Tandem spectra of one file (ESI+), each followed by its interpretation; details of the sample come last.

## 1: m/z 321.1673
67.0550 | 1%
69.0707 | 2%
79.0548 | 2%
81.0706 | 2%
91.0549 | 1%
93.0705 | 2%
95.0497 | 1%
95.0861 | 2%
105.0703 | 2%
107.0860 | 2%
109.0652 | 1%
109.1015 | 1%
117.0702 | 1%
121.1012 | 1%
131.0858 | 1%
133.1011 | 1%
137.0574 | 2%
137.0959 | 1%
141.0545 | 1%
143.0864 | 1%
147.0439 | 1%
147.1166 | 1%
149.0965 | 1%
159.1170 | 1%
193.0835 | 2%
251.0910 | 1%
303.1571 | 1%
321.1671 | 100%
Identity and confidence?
Losses from the precursor: H2O to 303.1571. Fragments with one fitting formula: 159.1170 C12H15+, 149.0965 C10H13O+, 141.0545 C7H9O3+, 137.0959 C9H13O+, 133.1011 C10H13+, 131.0858 C10H11+, 121.1012 C9H13+, 117.0702 C9H9+, 109.1015 C8H13+, 109.0652 C7H9O+, 107.0860 C8H11+, 105.0703 C8H9+, 95.0861 C7H11+, 95.0497 C6H7O+, 93.0705 C7H9+, 79.0548 C6H7+. Collision energy 27.5.

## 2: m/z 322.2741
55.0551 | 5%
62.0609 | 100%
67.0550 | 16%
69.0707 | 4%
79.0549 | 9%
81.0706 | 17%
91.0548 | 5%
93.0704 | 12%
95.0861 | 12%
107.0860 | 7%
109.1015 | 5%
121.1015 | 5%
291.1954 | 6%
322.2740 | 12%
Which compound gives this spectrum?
Tentatively the lipid NAE 18:3 (C20H35NO2, [M+H]+). Estimated probability 0.98. Collision energy 27.5.
Annotated peaks: 322.2740: precursor; 121.1015: C9H13+; 109.1015: C8H13+; 107.0860: C8H11+; 95.0861: C7H11+; 93.0704: C7H9+; 91.0548: C7H7+; 81.0706: C6H9+; 79.0549: C6H7+; 69.0707: C5H9+; 67.0550: C5H7+; 62.0609: C2H8NO+; 55.0551: C4H7+

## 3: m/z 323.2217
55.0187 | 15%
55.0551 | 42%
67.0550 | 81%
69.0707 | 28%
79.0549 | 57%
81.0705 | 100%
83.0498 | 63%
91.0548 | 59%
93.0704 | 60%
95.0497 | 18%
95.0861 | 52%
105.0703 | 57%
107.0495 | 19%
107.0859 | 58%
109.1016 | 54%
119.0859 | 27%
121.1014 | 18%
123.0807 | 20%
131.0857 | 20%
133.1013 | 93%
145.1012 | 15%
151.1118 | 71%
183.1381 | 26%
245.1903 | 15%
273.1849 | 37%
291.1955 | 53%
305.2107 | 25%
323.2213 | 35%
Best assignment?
Tentatively the lipid FA 18:4;O2 methyl ester (C19H30O4, [M+H]+). Estimated probability 0.52. Collision energy 27.5.
Annotated peaks: 323.2213: precursor; 291.1955: C18H27O3+; 273.1849: C18H25O2+; 245.1903: C17H25O+; 183.1381: C11H19O2+; 151.1118: C10H15O+; 145.1012: C11H13+; 133.1013: C10H13+; 131.0857: C10H11+; 123.0807: C8H11O+; 121.1014: C9H13+; 119.0859: C9H11+; 109.1016: C8H13+; 107.0859: C8H11+; 107.0495: C7H7O+; 105.0703: C8H9+; 95.0861: C7H11+; 95.0497: C6H7O+; 93.0704: C7H9+; 91.0548: C7H7+; 83.0498: C5H7O+; 81.0705: C6H9+; 79.0549: C6H7+; 69.0707: C5H9+; 67.0550: C5H7+; 55.0551: C4H7+; 55.0187: C3H3O+

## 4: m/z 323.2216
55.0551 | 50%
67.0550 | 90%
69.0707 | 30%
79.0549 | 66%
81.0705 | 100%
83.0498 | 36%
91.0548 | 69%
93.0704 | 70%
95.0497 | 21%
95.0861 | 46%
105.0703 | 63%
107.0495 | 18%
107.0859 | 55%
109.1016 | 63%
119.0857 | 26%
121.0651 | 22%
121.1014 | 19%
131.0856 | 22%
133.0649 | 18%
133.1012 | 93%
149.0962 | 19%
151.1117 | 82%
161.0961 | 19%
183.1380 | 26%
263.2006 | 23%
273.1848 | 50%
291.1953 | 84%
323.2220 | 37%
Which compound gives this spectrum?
Tentatively the lipid FA 18:4;O2 methyl ester (C19H30O4, [M+H]+). Estimated probability 0.52. Collision energy 27.5.
Annotated peaks: 323.2220: precursor; 291.1953: C18H27O3+; 273.1848: C18H25O2+; 263.2006: C17H27O2+; 183.1380: C11H19O2+; 161.0961: C11H13O+; 151.1117: C10H15O+; 149.0962: C10H13O+; 133.1012: C10H13+; 133.0649: C9H9O+; 131.0856: C10H11+; 121.1014: C9H13+; 121.0651: C8H9O+; 119.0857: C9H11+; 109.1016: C8H13+; 107.0859: C8H11+; 107.0495: C7H7O+; 105.0703: C8H9+; 95.0861: C7H11+; 95.0497: C6H7O+; 93.0704: C7H9+; 91.0548: C7H7+; 83.0498: C5H7O+; 81.0705: C6H9+; 79.0549: C6H7+; 69.0707: C5H9+; 67.0550: C5H7+; 55.0551: C4H7+

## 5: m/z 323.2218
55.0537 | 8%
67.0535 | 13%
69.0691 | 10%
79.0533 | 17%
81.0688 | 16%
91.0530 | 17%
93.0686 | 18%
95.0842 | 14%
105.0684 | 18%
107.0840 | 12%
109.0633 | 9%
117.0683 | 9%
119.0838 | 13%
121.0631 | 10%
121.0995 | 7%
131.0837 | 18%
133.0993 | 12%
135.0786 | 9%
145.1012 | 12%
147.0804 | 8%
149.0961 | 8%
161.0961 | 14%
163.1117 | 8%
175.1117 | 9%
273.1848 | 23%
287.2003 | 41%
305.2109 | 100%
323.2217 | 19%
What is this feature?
Tentative composition C19H31O4+. This spectrum alone may not be enough to confirm it. Estimated probability 0.63. Collision energy 27.5.
Annotated peaks: 323.2217: precursor; 305.2109: C19H29O3+; 287.2003: C19H27O2+; 273.1848: C18H25O2+; 175.1117: C12H15O+; 163.1117: C11H15O+; 161.0961: C11H13O+; 149.0961: C10H13O+; 147.0804: C10H11O+; 145.1012: C11H13+; 69.0691: C5H9+; 67.0535: C5H7+; 55.0537: C4H7+

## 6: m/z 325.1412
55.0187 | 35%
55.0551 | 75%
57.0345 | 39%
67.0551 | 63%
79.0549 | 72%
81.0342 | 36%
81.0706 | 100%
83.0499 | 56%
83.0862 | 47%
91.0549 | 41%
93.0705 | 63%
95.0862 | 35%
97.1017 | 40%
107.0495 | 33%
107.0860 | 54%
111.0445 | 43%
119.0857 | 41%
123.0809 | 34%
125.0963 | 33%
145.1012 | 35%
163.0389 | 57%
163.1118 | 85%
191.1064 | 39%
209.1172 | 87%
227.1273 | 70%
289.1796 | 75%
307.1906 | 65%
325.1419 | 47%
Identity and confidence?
Tentative composition C15H26KO5+. Estimated probability 0.65. Collision energy 27.5.
Annotated peaks: 325.1419: precursor; 227.1273: C12H19O4+; 209.1172: C12H17O3+; 191.1064: C12H15O2+; 163.1118: C11H15O+; 145.1012: C11H13+; 125.0963: C8H13O+; 123.0809: C8H11O+; 119.0857: C9H11+; 111.0445: C6H7O2+; 107.0860: C8H11+; 107.0495: C7H7O+; 97.1017: C7H13+; 95.0862: C7H11+; 93.0705: C7H9+; 91.0549: C7H7+; 83.0862: C6H11+; 83.0499: C5H7O+; 81.0706: C6H9+; 81.0342: C5H5O+; 79.0549: C6H7+; 67.0551: C5H7+; 57.0345: C3H5O+; 55.0551: C4H7+; 55.0187: C3H3O+

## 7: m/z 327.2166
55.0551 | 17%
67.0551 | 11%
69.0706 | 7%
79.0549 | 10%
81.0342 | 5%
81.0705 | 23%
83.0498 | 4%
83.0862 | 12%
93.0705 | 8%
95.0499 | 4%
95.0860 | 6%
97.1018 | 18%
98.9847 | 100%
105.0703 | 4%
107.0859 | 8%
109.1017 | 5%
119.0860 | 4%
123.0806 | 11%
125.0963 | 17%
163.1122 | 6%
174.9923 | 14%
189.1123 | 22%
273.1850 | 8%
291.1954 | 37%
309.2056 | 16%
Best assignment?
Likely formula C18H30O5 ([M+H]+, ion C18H31O5+). Estimated probability 0.75. Collision energy 27.5.
Annotated peaks: 291.1954: C18H27O3+; 273.1850: C18H25O2+; 189.1123: C9H17O4+; 163.1122: C11H15O+; 125.0963: C8H13O+; 123.0806: C8H11O+; 119.0860: C9H11+; 109.1017: C8H13+; 107.0859: C8H11+; 105.0703: C8H9+; 97.1018: C7H13+; 95.0860: C7H11+; 95.0499: C6H7O+; 93.0705: C7H9+; 83.0862: C6H11+; 83.0498: C5H7O+; 81.0705: C6H9+; 81.0342: C5H5O+; 79.0549: C6H7+; 69.0706: C5H9+; 67.0551: C5H7+; 55.0551: C4H7+

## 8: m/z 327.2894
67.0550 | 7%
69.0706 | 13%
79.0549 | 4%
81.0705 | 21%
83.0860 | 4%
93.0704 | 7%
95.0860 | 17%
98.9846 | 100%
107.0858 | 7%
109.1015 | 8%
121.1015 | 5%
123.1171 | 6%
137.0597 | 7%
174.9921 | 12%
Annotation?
Likely formula C20H38O3 ([M+H]+, ion C20H39O3+). Much of the strong signal is not assigned to this ion. Collision energy 27.5.

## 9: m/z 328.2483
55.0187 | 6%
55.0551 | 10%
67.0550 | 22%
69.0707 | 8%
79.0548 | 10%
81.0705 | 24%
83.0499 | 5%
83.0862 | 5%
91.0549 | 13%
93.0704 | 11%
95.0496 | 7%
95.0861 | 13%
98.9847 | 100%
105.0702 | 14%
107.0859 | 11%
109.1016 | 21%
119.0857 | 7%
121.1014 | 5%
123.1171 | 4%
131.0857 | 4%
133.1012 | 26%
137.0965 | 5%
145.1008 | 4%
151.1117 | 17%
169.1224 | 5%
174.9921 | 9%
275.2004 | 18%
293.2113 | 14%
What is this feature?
Likely formula C18H30O4 ([M+NH4]+, ion C18H34NO4+). Estimated probability 0.97. Collision energy 27.5.
Annotated peaks: 293.2113: C18H29O3+; 275.2004: C18H27O2+; 169.1224: C10H17O2+; 151.1117: C10H15O+; 145.1008: C11H13+; 137.0965: C9H13O+; 133.1012: C10H13+; 131.0857: C10H11+; 123.1171: C9H15+; 121.1014: C9H13+; 119.0857: C9H11+; 109.1016: C8H13+; 107.0859: C8H11+; 105.0702: C8H9+; 95.0861: C7H11+; 95.0496: C6H7O+; 93.0704: C7H9+; 91.0549: C7H7+; 83.0862: C6H11+; 83.0499: C5H7O+; 81.0705: C6H9+; 79.0548: C6H7+; 69.0707: C5H9+; 67.0550: C5H7+; 55.0551: C4H7+; 55.0187: C3H3O+

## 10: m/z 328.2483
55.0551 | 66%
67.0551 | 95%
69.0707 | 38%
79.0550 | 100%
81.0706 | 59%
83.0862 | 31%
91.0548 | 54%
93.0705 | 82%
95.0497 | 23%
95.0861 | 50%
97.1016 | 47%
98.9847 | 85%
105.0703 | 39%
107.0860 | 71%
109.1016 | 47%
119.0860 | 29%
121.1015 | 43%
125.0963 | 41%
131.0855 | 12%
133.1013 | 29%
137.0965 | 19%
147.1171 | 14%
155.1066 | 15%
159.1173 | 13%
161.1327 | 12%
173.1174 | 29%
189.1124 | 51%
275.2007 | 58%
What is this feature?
Likely formula C18H30O4 ([M+NH4]+, ion C18H34NO4+). Estimated probability 0.88. Collision energy 27.5.
Annotated peaks: 275.2007: C18H27O2+; 189.1124: C9H17O4+; 173.1174: C9H17O3+; 161.1327: C12H17+; 159.1173: C12H15+; 155.1066: C9H15O2+; 147.1171: C11H15+; 137.0965: C9H13O+; 133.1013: C10H13+; 131.0855: C10H11+; 125.0963: C8H13O+; 121.1015: C9H13+; 119.0860: C9H11+; 109.1016: C8H13+; 107.0860: C8H11+; 105.0703: C8H9+; 97.1016: C7H13+; 95.0861: C7H11+; 95.0497: C6H7O+; 93.0705: C7H9+; 91.0548: C7H7+; 83.0862: C6H11+; 81.0706: C6H9+; 79.0550: C6H7+; 69.0707: C5H9+; 67.0551: C5H7+; 55.0551: C4H7+

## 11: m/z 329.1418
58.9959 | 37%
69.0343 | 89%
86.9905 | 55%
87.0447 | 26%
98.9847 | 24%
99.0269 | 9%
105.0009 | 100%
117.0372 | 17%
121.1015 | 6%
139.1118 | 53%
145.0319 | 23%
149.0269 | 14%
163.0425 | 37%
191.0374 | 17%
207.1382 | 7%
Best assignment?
Tentative composition C16H25O5S+. Estimated probability 0.51. Collision energy 27.5.
Annotated peaks: 207.1382: C13H19O2+; 191.0374: C7H11O4S+; 163.0425: C6H11O3S+; 149.0269: C5H9O3S+; 145.0319: C6H9O2S+; 139.1118: C9H15O+; 121.1015: C9H13+; 117.0372: C5H9OS+; 105.0009: C3H5O2S+; 99.0269: C5H7S+; 87.0447: C4H7O2+; 86.9905: C3H3OS+; 69.0343: C4H5O+; 58.9959: C2H3S+

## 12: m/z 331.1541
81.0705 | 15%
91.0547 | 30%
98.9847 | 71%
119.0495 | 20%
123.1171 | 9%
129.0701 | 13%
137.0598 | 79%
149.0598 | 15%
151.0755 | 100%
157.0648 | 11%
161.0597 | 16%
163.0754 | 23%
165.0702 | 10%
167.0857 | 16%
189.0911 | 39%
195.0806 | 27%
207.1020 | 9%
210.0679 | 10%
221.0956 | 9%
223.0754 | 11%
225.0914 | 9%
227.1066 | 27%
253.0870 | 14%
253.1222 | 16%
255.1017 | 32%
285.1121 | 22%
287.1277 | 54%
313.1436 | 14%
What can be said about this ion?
Likely formula C19H22O5 ([M+H]+, ion C19H23O5+). Estimated probability 0.86. Collision energy 27.5.
Annotated peaks: 313.1436: C19H21O4+; 287.1277: C17H19O4+; 285.1121: C17H17O4+; 255.1017: C16H15O3+; 253.1222: C17H17O2+; 253.0870: C16H13O3+; 227.1066: C15H15O2+; 225.0914: C15H13O2+; 221.0956: C16H13O+; 207.1020: C12H15O3+; 195.0806: C14H11O+; 189.0911: C12H13O2+; 167.0857: C13H11+; 165.0702: C13H9+; 163.0754: C10H11O2+; 161.0597: C10H9O2+; 157.0648: C11H9O+; 151.0755: C9H11O2+; 149.0598: C9H9O2+; 137.0598: C8H9O2+; 129.0701: C10H9+; 123.1171: C9H15+; 119.0495: C8H7O+; 91.0547: C7H7+; 81.0705: C6H9+

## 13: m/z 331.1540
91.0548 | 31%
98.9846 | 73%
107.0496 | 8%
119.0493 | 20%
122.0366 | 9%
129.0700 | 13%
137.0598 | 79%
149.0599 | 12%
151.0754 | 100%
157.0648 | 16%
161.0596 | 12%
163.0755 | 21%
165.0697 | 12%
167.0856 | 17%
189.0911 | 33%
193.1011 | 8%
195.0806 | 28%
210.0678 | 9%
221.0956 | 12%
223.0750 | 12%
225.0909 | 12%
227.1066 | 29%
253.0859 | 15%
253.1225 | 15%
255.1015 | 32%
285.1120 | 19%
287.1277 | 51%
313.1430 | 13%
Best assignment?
Likely formula C19H22O5 ([M+H]+, ion C19H23O5+). Estimated probability 0.86. Collision energy 27.5.
Annotated peaks: 287.1277: C17H19O4+; 285.1120: C17H17O4+; 255.1015: C16H15O3+; 253.1225: C17H17O2+; 253.0859: C16H13O3+; 227.1066: C15H15O2+; 225.0909: C15H13O2+; 221.0956: C16H13O+; 195.0806: C14H11O+; 193.1011: C15H13+; 189.0911: C12H13O2+; 167.0856: C13H11+; 165.0697: C13H9+; 163.0755: C10H11O2+; 161.0596: C10H9O2+; 157.0648: C11H9O+; 151.0754: C9H11O2+; 149.0599: C9H9O2+; 137.0598: C8H9O2+; 129.0700: C10H9+; 119.0493: C8H7O+; 107.0496: C7H7O+; 91.0548: C7H7+

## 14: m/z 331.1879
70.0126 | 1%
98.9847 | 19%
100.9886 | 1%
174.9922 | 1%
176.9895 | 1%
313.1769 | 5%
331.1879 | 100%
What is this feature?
Tentative composition C18H28NaO4+. Estimated probability 0.78. Collision energy 27.5.

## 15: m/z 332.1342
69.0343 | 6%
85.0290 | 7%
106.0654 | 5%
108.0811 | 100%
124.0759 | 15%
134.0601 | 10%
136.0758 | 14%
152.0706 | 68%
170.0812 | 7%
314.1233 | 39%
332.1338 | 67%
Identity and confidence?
Tentatively Pyridoxine + O-Hex, Cc1ncc(COC2OC(CO)C(O)C(O)C2O)c(CO)c1O or a related isomer (C14H21NO8, [M+H]+). Likely class: Pyridines and derivatives. Estimated probability 0.68. Collision energy 27.5.
Candidates for C14H21NO8 [M+H]+, with the chance of each: Pyridoxine + O-Hex, Cc1ncc(COC2OC(CO)C(O)C(O)C2O)c(CO)c1O (0.24); Cc1ncc(COCC2OC(O)C(O)C(O)C2O)c(CO)c1O (0.06); Cc1ncc(COC2(CO)OC(CO)C(O)C2O)c(CO)c1O (0.04); none of these (0.66)
Annotated peaks: 332.1338: precursor; 314.1233: C14H20NO7+; 170.0812: C8H12NO3+; 152.0706: C8H10NO2+; 136.0758: C8H10NO+; 134.0601: C8H8NO+; 124.0759: C7H10NO+; 108.0811: C7H10N+; 106.0654: C7H8N+; 85.0290: C4H5O2+; 69.0343: C4H5O+

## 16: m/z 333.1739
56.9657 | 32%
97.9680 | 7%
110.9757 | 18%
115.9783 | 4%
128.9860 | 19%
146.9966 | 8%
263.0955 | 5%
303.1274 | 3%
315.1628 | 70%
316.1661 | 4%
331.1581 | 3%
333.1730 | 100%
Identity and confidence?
Likely calcium adduct ion: CaC18H29O3+. Estimated probability 0.52. Collision energy 27.5.

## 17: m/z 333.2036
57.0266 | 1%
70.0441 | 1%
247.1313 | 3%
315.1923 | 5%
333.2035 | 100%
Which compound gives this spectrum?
Likely formula C18H30O4 ([M+Na]+, ion C18H30NaO4+). Collision energy 27.5.

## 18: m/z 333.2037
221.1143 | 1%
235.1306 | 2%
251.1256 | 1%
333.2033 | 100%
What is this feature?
Likely formula C18H30O4 ([M+Na]+, ion C18H30NaO4+). Estimated probability 0.72. Collision energy 27.5.
Annotated peaks: 333.2033: precursor; 251.1256: C12H20NaO4+; 235.1306: C12H20NaO3+; 221.1143: C11H18NaO3+

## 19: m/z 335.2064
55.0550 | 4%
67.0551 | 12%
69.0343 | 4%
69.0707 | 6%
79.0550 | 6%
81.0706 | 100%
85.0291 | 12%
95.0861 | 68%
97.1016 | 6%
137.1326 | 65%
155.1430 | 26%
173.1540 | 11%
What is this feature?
Likely formula C16H30O7 ([M+H]+, ion C16H31O7+). Estimated probability 0.80. Collision energy 27.5.
Annotated peaks: 173.1540: C10H21O2+; 155.1430: C10H19O+; 137.1326: C10H17+; 97.1016: C7H13+; 95.0861: C7H11+; 85.0291: C4H5O2+; 81.0706: C6H9+; 79.0550: C6H7+; 69.0707: C5H9+; 69.0343: C4H5O+; 67.0551: C5H7+; 55.0550: C4H7+
